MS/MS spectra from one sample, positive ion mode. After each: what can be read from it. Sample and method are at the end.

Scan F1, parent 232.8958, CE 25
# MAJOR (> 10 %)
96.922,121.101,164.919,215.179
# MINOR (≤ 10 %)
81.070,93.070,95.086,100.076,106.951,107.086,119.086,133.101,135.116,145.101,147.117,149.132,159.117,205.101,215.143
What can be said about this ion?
Formula: undetermined. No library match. Observed at 1.1 min.

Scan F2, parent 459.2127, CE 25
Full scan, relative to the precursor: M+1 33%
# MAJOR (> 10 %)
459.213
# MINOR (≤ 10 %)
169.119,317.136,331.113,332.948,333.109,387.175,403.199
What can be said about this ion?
Ion formula probably C24H36KO6+. Another ion of the same compound would help confirm this. Observed at 1.1 min.
Annotated peaks: 317.136 C13H26KO6+ | 333.109 C16H22KO5+ | 459.213 precursor

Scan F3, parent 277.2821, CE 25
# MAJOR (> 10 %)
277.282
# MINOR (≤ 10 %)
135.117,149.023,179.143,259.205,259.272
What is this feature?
Losses from the precursor: H2O to 259.272. Formula: undetermined. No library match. Observed at 1.1 min.

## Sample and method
Source: Homo sapiens
Mass spectrometer: ABI Sciex 6600 TripleTOF
Sample: material: Cultured cells; strain: PLC/PRF/5 (PLC) hepatocellular carcinoma cell line; genotype: wild type; chromatography: HILIC; ACQUITY UPLC BEH Amide (100 x 2.1mm,1.7um)
Title: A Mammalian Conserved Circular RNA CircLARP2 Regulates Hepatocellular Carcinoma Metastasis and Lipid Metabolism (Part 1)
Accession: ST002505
